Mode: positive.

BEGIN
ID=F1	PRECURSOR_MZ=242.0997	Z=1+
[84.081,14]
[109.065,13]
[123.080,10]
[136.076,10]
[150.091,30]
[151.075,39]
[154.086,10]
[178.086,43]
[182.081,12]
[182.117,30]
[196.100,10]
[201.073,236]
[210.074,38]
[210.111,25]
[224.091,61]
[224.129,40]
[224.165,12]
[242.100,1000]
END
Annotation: Small ions: 84.081 C5H10N+. tR 0.9 min.

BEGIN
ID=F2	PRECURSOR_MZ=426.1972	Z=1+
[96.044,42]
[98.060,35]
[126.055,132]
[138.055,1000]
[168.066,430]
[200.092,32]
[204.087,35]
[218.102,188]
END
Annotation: Small ions: 168.066 C8H10NO3+, 138.055 C7H8NO2+, 126.055 C6H8NO2+. tR 1.0 min.

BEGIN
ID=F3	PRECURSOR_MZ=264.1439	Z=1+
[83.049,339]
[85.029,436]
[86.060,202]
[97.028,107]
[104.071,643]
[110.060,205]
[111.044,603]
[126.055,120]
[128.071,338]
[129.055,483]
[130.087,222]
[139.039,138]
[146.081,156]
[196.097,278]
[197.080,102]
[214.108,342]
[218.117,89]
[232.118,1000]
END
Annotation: Small ions: 129.055 C6H9O3+, 104.071 C4H10NO2+, 85.029 C4H5O2+. tR 1.0 min.

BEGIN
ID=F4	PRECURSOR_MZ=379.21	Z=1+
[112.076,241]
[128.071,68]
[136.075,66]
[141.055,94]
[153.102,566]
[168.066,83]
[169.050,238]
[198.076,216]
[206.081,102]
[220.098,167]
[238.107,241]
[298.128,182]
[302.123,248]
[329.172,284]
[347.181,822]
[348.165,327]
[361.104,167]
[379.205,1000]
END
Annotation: Small ions: 153.102 C8H13N2O+, 141.055 C7H9O3+, 112.076 C6H10NO+. tR 1.2 min.

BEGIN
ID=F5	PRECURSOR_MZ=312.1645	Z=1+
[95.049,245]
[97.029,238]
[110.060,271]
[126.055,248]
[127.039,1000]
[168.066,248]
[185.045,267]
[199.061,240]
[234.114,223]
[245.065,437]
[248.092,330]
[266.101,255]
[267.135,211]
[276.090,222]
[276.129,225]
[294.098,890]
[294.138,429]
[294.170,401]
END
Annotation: Small ions: 168.066 C8H10NO3+, 127.039 C6H7O3+, 110.060 C6H8NO+. tR 1.3 min.

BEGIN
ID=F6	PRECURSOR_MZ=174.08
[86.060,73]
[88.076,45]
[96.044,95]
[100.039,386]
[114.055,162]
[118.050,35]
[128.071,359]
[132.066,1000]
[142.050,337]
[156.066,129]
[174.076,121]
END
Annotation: No confident match or formula. tR 1.5 min.

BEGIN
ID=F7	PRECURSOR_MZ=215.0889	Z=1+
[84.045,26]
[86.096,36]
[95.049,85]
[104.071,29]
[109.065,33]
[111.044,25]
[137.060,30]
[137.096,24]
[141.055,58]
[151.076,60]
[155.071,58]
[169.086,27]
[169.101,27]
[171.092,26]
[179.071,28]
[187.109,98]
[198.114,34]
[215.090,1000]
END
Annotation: Small ions: 169.101 C13H13+, 141.055 C7H9O3+, 104.071 C4H10NO2+. tR 1.9 min.

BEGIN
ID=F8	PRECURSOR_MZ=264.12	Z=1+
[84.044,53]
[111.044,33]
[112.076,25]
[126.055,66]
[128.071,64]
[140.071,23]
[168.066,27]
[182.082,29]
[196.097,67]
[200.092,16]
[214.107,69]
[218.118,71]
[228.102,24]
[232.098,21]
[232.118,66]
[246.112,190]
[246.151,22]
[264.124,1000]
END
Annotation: Small ions: 126.055 C6H8NO2+, 111.044 C6H7O2+, 84.044 C4H6NO+. tR 2.0 min.

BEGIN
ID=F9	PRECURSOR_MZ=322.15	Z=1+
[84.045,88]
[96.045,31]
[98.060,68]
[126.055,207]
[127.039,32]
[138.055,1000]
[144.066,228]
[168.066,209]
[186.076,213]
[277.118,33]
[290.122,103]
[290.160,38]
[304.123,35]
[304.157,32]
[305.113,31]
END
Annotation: Small ions: 144.066 C6H10NO3+, 126.055 C6H8NO2+, 84.045 C4H6NO+. tR 2.0 min.

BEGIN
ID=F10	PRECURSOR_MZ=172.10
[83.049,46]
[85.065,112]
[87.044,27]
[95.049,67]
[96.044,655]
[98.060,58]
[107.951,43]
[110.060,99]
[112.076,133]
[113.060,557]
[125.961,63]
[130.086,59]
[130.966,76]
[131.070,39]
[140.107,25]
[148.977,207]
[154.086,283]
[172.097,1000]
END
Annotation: Unassigned. tR 2.1 min.

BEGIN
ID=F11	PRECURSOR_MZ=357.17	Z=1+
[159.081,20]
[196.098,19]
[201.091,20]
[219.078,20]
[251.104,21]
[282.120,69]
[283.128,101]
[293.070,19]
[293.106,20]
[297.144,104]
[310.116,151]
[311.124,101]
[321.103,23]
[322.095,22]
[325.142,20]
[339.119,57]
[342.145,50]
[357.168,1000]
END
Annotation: Unknown. tR 2.1 min.

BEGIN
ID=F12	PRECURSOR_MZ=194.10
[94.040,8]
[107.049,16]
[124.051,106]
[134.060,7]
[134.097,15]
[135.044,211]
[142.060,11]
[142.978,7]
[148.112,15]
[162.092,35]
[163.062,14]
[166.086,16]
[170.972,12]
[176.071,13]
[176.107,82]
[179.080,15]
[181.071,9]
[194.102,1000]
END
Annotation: Small ions: 148.112 C10H14N+, 134.097 C9H12N+. tR 2.2 min.

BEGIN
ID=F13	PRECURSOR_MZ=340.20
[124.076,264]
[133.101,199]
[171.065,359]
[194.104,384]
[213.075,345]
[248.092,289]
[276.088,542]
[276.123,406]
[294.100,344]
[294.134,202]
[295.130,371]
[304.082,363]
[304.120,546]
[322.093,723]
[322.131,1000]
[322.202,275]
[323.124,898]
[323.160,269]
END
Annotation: Small ions: 133.101 C10H13+, 124.076 C7H10NO+. tR 2.6 min.

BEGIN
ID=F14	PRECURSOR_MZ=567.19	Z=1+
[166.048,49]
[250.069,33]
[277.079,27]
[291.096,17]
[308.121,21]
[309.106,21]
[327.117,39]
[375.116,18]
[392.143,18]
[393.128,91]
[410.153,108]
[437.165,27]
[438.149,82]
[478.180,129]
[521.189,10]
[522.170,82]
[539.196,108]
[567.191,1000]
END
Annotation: No confident match or formula. tR 2.7 min.

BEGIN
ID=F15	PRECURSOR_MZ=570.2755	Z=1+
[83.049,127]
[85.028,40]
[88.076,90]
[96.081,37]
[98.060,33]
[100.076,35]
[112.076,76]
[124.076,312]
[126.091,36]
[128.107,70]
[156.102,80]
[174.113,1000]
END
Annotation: Small ions: 174.113 C8H16NO3+, 124.076 C7H10NO+, 83.049 C5H7O+. tR 3.4 min.

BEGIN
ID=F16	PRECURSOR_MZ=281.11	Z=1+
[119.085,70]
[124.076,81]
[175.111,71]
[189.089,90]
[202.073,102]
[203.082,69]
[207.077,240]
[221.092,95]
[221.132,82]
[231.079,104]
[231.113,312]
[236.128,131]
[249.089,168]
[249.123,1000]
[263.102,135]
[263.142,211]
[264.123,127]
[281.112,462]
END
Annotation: Small ions: 124.076 C7H10NO+. tR 3.7 min.

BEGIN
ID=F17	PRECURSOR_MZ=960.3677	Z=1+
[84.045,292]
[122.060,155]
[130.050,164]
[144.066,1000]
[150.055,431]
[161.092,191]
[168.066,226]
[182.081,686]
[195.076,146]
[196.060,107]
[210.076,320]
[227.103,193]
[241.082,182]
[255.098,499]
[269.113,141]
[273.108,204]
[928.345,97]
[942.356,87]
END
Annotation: Small ions: 168.066 C8H10NO3+, 144.066 C6H10NO3+, 84.045 C4H6NO+. tR 3.7 min.

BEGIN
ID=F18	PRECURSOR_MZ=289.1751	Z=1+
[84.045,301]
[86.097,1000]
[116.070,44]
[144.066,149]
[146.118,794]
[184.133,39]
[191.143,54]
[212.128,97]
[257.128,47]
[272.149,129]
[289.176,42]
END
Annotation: Small ions: 146.118 C7H16NO2+, 86.097 C5H12N+, 84.045 C4H6NO+. tR 4.2 min.

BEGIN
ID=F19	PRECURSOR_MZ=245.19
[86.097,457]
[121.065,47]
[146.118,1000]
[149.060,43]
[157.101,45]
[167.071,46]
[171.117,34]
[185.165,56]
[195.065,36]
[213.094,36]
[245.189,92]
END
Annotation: Unknown. tR 4.2 min.

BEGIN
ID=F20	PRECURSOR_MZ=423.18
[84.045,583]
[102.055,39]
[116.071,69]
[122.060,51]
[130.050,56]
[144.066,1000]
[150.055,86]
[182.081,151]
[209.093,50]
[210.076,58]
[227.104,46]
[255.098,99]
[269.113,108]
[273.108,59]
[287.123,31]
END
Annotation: Small ions: 144.066 C6H10NO3+, 116.071 C5H10NO2+, 84.045 C4H6NO+. tR 4.3 min.

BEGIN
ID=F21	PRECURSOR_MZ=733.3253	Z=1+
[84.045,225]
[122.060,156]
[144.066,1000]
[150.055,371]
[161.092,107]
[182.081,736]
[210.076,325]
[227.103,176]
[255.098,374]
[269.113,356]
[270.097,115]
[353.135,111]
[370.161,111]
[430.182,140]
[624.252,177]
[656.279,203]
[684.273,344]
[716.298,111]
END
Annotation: Small ions: 144.066 C6H10NO3+, 122.060 C7H8NO+, 84.045 C4H6NO+. tR 4.4 min.

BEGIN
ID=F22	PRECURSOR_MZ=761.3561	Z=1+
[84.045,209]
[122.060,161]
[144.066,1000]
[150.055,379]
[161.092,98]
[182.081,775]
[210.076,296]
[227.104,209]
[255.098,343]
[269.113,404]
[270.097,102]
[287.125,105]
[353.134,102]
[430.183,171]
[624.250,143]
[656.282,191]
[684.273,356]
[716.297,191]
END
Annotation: Small ions: 144.066 C6H10NO3+, 122.060 C7H8NO+, 84.045 C4H6NO+. tR 4.4 min.

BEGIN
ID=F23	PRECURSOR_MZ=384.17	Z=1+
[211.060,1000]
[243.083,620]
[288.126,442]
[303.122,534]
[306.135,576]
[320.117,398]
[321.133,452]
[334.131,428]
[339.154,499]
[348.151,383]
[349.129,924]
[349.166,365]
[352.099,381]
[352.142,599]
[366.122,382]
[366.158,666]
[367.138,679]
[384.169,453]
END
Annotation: Likely metal adduct ion. tR 4.6 min.

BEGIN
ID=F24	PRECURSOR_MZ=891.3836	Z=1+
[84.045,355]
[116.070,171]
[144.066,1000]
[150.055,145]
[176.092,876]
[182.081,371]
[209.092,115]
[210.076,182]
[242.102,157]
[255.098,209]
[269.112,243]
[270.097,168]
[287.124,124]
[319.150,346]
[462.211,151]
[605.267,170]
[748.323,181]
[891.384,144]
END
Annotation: Small ions: 144.066 C6H10NO3+, 116.070 C5H10NO2+, 84.045 C4H6NO+. tR 4.7 min.

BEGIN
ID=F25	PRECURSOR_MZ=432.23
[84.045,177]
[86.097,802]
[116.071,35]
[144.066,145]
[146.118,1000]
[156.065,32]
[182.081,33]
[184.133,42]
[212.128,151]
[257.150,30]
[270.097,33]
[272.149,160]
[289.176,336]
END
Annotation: Small ions: 146.118 C7H16NO2+, 86.097 C5H12N+, 84.045 C4H6NO+. tR 4.9 min.

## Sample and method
Source given for the study: environmental samples
Mass spectrometer: Q Exactive
Preparation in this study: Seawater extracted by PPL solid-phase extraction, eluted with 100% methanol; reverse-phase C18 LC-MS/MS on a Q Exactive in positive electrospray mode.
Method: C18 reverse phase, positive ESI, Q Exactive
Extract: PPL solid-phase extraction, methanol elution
Material: seawater dissolved organic matter
Latitude and longitude as deposited: 34.85 N, 121.44 W
Data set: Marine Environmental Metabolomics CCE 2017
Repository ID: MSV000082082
